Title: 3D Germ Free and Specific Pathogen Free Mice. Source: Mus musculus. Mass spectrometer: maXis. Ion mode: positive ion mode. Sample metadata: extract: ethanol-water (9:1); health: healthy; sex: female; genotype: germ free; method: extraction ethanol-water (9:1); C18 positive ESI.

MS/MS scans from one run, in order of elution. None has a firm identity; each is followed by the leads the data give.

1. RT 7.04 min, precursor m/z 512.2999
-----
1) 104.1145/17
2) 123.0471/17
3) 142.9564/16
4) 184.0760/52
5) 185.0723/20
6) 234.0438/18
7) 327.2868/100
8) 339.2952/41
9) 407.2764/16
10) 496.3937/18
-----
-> Ion formula probably C23H47NO9P+. This scan alone may not settle the call.

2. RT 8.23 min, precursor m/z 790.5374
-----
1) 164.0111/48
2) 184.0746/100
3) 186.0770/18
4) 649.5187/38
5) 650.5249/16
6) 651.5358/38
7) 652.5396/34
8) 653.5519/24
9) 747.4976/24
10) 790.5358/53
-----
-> Ion formula probably C45H77NO8P+. Class: Glycerophospholipids.
Annotated peaks: 164.0111: C4H7NO4P+ | 184.0746: C12H10NO+ | 649.5187: C43H69O4+ (C2H8NO4P lost) | 651.5358: C43H71O4+ (C2H6NO4P lost) | 653.5519: C43H73O4+ (C2H4NO4P lost) | 747.4976: C43H72O8P+ (C2H5N lost) | 790.5358: C45H77NO8P+ (precursor)

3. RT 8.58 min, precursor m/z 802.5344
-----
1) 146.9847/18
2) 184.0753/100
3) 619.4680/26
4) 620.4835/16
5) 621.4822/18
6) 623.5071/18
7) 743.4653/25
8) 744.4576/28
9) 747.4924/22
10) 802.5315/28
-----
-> A weak lead: PC 38:8, C46H76NO8P, [M+H]+.
Annotated peaks: 146.9847: C4H4O4P+ | 184.0753: C12H10NO+ | 619.4680: C34H68O7P+ (C12H9NO lost) | 743.4653: C43H68O8P+ (C3H9N lost) | 744.4576: C42H67NO8P+ (C4H10 lost) | 747.4924: C43H72O8P+ (C3H5N lost) | 802.5315: C46H77NO8P+ (precursor)

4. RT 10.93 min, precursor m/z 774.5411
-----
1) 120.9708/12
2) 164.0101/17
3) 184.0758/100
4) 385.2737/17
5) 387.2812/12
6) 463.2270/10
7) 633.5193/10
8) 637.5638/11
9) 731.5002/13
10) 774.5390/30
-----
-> Ion formula probably C45H77NO7P+.
Annotated peaks: 164.0101: C4H7NO4P+ | 184.0758: C12H10NO+ | 463.2270: C25H36O6P+ | 731.5002: C43H72O7P+ (C2H5N lost) | 774.5390: C45H77NO7P+ (precursor)

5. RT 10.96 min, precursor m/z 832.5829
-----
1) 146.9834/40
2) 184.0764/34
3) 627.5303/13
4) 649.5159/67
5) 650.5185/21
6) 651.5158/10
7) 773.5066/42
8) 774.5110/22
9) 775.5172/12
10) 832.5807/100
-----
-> Likely formula C46H84NO8P ([M+Na]+, ion C46H84NNaO8P+).
Annotated peaks: 146.9834: C4H4O4P+ | 184.0764: C12H10NO+ | 773.5066: C43H75NaO8P+ (C3H9N lost) | 832.5807: C46H84NNaO8P+ (precursor)

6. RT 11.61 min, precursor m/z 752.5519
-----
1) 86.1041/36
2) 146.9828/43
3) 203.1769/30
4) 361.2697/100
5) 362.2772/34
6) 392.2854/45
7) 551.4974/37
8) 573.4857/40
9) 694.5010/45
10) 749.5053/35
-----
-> Not annotated.

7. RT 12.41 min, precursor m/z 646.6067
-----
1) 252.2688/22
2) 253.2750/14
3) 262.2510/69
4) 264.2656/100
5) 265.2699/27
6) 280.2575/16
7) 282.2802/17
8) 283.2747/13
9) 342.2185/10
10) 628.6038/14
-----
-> No annotation.

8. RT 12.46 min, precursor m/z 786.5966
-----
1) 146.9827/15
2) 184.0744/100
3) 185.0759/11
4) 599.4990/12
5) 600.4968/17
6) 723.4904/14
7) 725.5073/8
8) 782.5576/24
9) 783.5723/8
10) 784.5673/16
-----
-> Ion formula probably C44H85NO8P+.

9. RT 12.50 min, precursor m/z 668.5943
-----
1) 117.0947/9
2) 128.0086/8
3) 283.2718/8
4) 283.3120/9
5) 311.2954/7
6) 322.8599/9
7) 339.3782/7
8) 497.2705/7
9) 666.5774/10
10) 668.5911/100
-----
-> Ion formula probably C42H79NNaO3+. Another ion of the same compound would help confirm this.

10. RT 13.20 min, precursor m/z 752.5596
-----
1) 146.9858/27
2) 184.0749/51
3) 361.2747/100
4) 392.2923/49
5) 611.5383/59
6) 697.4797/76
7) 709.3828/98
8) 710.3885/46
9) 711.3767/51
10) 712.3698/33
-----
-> Ion formula probably C43H79NO7P+.

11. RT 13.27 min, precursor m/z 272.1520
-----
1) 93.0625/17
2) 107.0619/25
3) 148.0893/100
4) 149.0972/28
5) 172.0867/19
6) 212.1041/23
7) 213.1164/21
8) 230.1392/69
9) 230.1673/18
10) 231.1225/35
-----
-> Unassigned.
